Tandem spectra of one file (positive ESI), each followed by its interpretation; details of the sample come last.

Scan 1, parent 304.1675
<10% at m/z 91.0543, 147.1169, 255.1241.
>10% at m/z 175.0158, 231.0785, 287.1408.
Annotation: No formula scored well. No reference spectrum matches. tR 7.6 min.

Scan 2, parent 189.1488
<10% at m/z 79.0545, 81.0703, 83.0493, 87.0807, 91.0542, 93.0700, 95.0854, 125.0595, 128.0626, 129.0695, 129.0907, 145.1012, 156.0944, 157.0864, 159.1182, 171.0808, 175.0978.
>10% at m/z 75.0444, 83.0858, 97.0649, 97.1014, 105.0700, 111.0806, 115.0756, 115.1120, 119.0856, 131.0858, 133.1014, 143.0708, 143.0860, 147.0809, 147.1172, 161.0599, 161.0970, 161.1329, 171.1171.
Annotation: Small ions: 115.1120 C7H15O+, 115.0756 C6H11O2+, 97.1014 C7H13+, 83.0858 C6H11+, 75.0444 C3H7O2+. No formula scored well. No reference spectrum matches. tR 7.4 min.

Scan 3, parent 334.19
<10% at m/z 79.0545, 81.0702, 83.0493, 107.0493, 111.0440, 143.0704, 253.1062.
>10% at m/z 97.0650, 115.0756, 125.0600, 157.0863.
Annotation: Small ions: 157.0863 C8H13O3+, 125.0600 C7H9O2+, 115.0756 C6H11O2+, 97.0650 C6H9O+. No formula scored well. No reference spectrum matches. tR 7.3 min.

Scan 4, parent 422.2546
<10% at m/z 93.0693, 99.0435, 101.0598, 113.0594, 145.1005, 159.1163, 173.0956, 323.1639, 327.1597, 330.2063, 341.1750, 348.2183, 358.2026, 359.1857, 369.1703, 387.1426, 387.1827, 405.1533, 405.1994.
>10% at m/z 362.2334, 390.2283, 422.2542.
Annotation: No formula scored well. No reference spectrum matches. tR 7.0 min.

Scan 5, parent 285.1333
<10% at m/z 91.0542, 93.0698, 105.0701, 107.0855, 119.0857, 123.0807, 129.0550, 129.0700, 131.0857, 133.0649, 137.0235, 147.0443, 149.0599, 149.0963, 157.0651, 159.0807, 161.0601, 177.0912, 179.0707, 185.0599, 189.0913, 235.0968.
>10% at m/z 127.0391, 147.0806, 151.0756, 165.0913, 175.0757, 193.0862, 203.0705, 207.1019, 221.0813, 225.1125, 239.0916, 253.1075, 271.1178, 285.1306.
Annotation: Small ions: 165.0913 C10H13O2+, 149.0963 C10H13O+, 127.0391 C6H7O3+. No formula scored well. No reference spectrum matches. tR 6.9 min.

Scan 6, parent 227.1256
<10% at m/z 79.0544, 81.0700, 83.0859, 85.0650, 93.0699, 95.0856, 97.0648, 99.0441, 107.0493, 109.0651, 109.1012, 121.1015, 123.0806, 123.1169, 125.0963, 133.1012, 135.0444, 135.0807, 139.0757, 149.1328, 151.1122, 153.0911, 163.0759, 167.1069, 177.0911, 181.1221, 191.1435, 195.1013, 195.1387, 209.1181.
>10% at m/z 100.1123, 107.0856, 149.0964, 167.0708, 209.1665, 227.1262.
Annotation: Small ions: 167.0708 C9H11O3+. No formula scored well. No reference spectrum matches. tR 7.3 min.

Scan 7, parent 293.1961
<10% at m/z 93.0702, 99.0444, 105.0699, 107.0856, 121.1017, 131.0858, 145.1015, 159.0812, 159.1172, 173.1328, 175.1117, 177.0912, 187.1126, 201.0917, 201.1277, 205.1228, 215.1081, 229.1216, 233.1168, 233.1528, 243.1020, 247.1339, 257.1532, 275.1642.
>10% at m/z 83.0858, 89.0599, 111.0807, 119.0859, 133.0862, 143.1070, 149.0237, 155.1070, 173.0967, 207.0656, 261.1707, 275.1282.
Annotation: Small ions: 143.1070 C8H15O2+, 133.0862 C6H13O3+, 93.0702 C7H9+, 89.0599 C4H9O2+, 83.0858 C6H11+. No formula scored well. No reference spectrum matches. tR 6.9 min.

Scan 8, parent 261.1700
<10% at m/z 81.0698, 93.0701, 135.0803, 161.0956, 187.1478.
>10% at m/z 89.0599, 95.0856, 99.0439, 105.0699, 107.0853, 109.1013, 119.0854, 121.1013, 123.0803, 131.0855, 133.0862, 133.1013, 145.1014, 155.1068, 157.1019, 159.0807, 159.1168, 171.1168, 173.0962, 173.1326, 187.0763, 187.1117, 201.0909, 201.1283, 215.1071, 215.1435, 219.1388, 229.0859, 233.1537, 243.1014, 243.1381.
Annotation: Small ions: 155.1068 C9H15O2+, 133.0862 C6H13O3+, 109.1013 C8H13+, 99.0439 C5H7O2+, 95.0856 C7H11+, 89.0599 C4H9O2+, 81.0698 C6H9+. No formula scored well. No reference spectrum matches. tR 6.9 min.

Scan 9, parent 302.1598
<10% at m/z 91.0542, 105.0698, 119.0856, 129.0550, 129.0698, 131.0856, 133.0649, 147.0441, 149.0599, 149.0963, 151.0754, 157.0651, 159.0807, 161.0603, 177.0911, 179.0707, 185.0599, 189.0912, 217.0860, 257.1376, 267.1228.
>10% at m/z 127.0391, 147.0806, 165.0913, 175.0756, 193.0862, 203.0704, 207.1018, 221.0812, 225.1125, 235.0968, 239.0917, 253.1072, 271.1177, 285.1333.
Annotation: Small ions: 127.0391 C6H7O3+. No formula scored well. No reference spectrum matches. tR 7.0 min.

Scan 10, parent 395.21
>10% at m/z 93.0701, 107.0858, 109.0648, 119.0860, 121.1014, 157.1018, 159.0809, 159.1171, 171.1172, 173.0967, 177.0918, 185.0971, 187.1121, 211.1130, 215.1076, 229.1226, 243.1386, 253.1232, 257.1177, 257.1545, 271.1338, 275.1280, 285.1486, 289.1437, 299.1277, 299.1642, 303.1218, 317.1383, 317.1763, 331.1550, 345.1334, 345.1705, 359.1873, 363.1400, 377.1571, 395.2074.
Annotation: Reads as calcium adduct ion (CaC18H33N3O4+). tR 7.1 min.

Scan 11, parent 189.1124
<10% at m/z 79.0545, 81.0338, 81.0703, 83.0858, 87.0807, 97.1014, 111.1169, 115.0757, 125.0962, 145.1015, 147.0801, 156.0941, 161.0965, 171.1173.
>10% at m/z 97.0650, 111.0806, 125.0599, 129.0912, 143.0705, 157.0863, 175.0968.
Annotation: Small ions: 157.0863 C8H13O3+, 143.0705 C7H11O3+, 129.0912 C7H13O2+, 111.0806 C7H11O+, 97.0650 C6H9O+. No formula scored well. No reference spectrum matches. tR 7.0 min.

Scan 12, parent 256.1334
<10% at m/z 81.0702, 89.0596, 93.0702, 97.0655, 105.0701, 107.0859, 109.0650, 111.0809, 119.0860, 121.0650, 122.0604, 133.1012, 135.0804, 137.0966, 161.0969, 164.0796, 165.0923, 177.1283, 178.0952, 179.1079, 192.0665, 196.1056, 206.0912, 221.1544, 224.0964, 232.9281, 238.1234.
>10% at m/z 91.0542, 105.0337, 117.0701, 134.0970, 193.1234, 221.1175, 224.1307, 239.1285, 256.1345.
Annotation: Small ions: 137.0966 C9H13O+, 135.0804 C9H11O+, 134.0970 C9H12N+, 133.1012 C10H13+, 122.0604 C7H8NO+, 121.0650 C8H9O+, 119.0860 C9H11+, 117.0701 C9H9+, 111.0809 C7H11O+, 107.0859 C8H11+, 105.0701 C8H9+, 93.0702 C7H9+, 91.0542 C7H7+, 89.0596 C4H9O2+, 81.0702 C6H9+. No formula scored well. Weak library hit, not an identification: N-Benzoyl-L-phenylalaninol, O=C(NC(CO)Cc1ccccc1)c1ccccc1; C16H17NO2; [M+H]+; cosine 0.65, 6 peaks. tR 6.8 min.

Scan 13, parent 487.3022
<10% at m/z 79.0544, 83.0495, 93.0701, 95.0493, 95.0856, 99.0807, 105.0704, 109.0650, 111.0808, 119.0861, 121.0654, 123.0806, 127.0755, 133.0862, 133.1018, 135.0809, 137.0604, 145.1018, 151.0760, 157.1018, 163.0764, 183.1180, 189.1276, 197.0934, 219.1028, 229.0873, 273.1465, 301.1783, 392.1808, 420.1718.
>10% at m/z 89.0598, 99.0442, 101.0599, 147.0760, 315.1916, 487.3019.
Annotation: Small ions: 157.1018 C12H13+, 151.0760 C9H11O2+, 145.1018 C11H13+, 137.0604 C8H9O2+, 135.0809 C9H11O+, 133.1018 C10H13+, 133.0862 C6H13O3+, 127.0755 C7H11O2+, 123.0806 C8H11O+, 121.0654 C8H9O+, 119.0861 C9H11+, 111.0808 C7H11O+, 109.0650 C7H9O+, 105.0704 C8H9+, 101.0599 C5H9O2+, 99.0807 C6H11O+, 99.0442 C5H7O2+, 95.0856 C7H11+, 95.0493 C6H7O+, 93.0701 C7H9+, 89.0598 C4H9O2+, 83.0495 C5H7O+, 79.0544 C6H7+. No formula scored well. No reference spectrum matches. tR 7.3 min.

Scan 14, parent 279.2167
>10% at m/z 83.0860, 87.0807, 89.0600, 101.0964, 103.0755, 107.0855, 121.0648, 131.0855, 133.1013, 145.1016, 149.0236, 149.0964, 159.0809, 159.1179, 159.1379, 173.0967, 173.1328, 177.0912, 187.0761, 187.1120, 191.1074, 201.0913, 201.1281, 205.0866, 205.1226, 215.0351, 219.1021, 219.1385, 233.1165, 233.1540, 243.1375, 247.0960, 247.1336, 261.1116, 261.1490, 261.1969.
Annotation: Small ions: 159.1379 C9H19O2+, 103.0755 C5H11O2+, 101.0964 C6H13O+, 89.0600 C4H9O2+, 87.0807 C5H11O+. No formula scored well. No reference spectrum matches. tR 7.1 min.

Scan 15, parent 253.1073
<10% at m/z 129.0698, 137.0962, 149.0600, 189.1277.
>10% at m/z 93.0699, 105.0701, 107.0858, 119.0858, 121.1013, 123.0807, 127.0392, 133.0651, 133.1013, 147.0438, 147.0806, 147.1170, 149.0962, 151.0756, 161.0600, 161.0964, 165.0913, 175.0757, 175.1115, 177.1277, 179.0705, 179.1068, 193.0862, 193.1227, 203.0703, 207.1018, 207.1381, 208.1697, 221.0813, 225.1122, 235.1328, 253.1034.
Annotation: Small ions: 165.0913 C10H13O2+, 151.0756 C9H11O2+, 149.0962 C10H13O+, 147.1170 C11H15+, 137.0962 C9H13O+, 133.1013 C10H13+, 129.0698 C10H9+, 127.0392 C6H7O3+, 123.0807 C8H11O+, 121.1013 C9H13+, 119.0858 C9H11+, 107.0858 C8H11+, 105.0701 C8H9+, 93.0699 C7H9+. No formula scored well. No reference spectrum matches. tR 7.0 min.

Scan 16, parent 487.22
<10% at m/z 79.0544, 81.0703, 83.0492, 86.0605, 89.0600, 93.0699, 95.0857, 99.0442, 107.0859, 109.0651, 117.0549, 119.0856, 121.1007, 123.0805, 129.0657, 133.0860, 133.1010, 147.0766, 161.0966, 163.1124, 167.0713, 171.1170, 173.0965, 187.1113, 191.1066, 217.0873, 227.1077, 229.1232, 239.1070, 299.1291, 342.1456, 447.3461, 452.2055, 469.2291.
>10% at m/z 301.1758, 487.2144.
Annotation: Small ions: 147.0766 C5H11N2O3+, 133.0860 C6H13O3+, 123.0805 C8H11O+, 119.0856 C9H11+, 117.0549 C5H9O3+, 107.0859 C8H11+, 99.0442 C5H7O2+, 93.0699 C7H9+, 89.0600 C4H9O2+. No formula scored well. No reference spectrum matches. tR 7.2 min.

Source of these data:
Source given for the study: environmental samples
Instrument: Q Exactive
Run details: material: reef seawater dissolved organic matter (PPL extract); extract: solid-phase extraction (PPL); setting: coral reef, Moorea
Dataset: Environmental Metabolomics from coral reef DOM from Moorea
